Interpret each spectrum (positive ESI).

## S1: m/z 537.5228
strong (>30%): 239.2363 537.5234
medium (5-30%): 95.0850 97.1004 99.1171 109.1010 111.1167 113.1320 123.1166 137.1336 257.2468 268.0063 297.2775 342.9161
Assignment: Candidate ion formulas, none certain: C35H69O3+ (69% of fragment height). If right, neutral C35H68O3, [M+H]+. If C35H69O3+: assigned ions: 297.2775 C19H37O2+, 257.2468 C16H33O2+, 239.2363 C16H31O+, 123.1166 C9H15+, 113.1320 C8H17+, 111.1167 C8H15+, 109.1010 C8H13+, 99.1171 C7H15+, 97.1004 C7H13+, 95.0850 C7H11+. Eluted at 72.5 min.

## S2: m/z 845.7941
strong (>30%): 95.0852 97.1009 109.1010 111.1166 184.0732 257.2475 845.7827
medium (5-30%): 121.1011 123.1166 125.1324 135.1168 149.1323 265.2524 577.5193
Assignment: Fragments with one fitting formula: 149.1323 C11H17+, 135.1168 C10H15+, 125.1324 C9H17+, 123.1166 C9H15+, 121.1011 C9H13+, 111.1166 C8H15+, 109.1010 C8H13+, 97.1009 C7H13+, 95.0852 C7H11+. Eluted at 72.4 min.

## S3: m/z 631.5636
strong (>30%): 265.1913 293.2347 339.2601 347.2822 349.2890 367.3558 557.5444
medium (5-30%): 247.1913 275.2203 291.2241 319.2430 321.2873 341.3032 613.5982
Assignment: Tentative composition C41H75O4+. Eluted at 72.1 min.

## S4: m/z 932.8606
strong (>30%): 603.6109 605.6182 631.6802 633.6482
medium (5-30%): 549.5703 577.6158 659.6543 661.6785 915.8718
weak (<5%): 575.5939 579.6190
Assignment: Tentative composition C59H114NO6+. Eluted at 72.7 min.

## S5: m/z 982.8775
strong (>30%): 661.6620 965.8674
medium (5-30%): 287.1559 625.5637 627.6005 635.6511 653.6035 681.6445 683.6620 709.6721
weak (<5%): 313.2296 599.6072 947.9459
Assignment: Tentative composition C63H116NO6+. A better scan would help confirm this. Eluted at 72.6 min.
Peak formulas, by exact mass: 661.6620 = C48H85+ | 653.6035 = C41H81O5+ | 635.6511 = C46H83+

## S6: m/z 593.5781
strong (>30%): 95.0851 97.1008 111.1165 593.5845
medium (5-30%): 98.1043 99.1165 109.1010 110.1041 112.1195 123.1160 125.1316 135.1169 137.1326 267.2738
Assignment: Candidate ion formulas, none certain: C41H73N2+ (57% of fragment height). Fragments with one fitting formula: 137.1326 C10H17+, 135.1169 C10H15+, 125.1316 C9H17+, 123.1160 C9H15+, 111.1165 C8H15+, 109.1010 C8H13+, 99.1165 C7H15+, 97.1008 C7H13+, 95.0851 C7H11+. Eluted at 73.0 min.

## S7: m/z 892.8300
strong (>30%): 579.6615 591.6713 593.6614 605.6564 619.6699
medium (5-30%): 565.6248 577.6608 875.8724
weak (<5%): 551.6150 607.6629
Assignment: Tentative composition C56H110NO6+. Eluted at 72.2 min.

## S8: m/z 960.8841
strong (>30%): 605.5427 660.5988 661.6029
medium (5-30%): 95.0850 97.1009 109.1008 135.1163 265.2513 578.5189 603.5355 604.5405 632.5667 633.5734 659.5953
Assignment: Composition C61H116NO6+; not identified further. What was isolated is the M+2 isotope of that ion. Eluted at 72.6 min.

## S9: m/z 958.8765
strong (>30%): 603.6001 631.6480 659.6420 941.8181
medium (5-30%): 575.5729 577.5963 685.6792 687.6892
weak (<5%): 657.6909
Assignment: Tentative composition C61H116NO6+. Eluted at 72.5 min.

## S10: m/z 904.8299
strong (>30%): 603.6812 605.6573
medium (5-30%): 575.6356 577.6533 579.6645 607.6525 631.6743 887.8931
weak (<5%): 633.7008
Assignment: C57H110NO6+; most likely C57H106O6 as [M+NH4]+. No structure assigned. Likely class: Glycerolipids. A better scan would help confirm this. Eluted at 72.2 min.
Peak formulas, by exact mass: 631.6743 = C44H87O+ | 605.6573 = C42H85O+ | 603.6812 = C43H87+

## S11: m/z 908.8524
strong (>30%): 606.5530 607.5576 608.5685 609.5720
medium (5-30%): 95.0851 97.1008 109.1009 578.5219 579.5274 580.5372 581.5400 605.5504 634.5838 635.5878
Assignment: Composition C57H112NO6+; not identified further. What was isolated is the M+2 isotope of that ion. Eluted at 72.5 min.

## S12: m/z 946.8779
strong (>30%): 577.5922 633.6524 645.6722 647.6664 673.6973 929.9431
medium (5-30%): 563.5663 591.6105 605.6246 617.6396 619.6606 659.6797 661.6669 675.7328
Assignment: Tentative composition C60H116NO6+. Eluted at 72.9 min.

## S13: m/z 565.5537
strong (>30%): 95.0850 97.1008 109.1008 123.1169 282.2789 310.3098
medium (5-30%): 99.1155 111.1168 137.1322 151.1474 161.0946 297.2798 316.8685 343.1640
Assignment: Candidate ion formulas, none certain: C37H73O3+ (57% of fragment height). If right, neutral C37H72O3, [M+H]+. If C37H73O3+: assigned ions: 297.2798 C19H37O2+, 151.1474 C11H19+, 137.1322 C10H17+, 123.1169 C9H15+, 111.1168 C8H15+, 109.1008 C8H13+, 97.1008 C7H13+, 95.0850 C7H11+. Eluted at 72.2 min.

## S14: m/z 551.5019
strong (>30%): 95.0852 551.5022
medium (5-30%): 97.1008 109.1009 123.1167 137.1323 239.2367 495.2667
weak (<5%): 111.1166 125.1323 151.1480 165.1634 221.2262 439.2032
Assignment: Composition C35H67O4+; not identified further. Eluted at 72.3 min.
Peak formulas, by exact mass: 551.5022 = precursor | 239.2367 = C16H31O+ | 221.2262 = C16H29+ | 165.1634 = C12H21+ | 151.1480 = C11H19+ | 137.1323 = C10H17+ | 125.1323 = C9H17+ | 123.1167 = C9H15+ | 111.1166 = C8H15+ | 109.1009 = C8H13+ | 97.1008 = C7H13+ | 95.0852 = C7H11+

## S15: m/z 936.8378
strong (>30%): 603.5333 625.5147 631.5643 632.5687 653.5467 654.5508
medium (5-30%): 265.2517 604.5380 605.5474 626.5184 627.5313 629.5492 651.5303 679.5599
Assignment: Tentative composition C61H110NO5+. Eluted at 72.1 min.
Peak formulas, by exact mass: 653.5467 = C43H73O4+ | 651.5303 = C43H71O4+ | 631.5643 = C41H75O4+ | 629.5492 = C41H73O4+ | 627.5313 = C41H71O4+ | 605.5474 = C39H73O4+ | 603.5333 = C39H71O4+ | 265.2517 = C18H33O+

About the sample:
Organism or sample type: Homo sapiens
Acquired on: LTQ Orbitrap Velos
Preparation in this study: MPLEx chloroform/methanol extraction; lipid (organic) phase dried and analysed by LC-MS/MS in positive mode on an LTQ Orbitrap Velos.
Sample metadata: method: lipidomics, positive mode; material: Calu-3 2B4 cells; time: 7 hours; treatment: icMERS-CoV infection
Title: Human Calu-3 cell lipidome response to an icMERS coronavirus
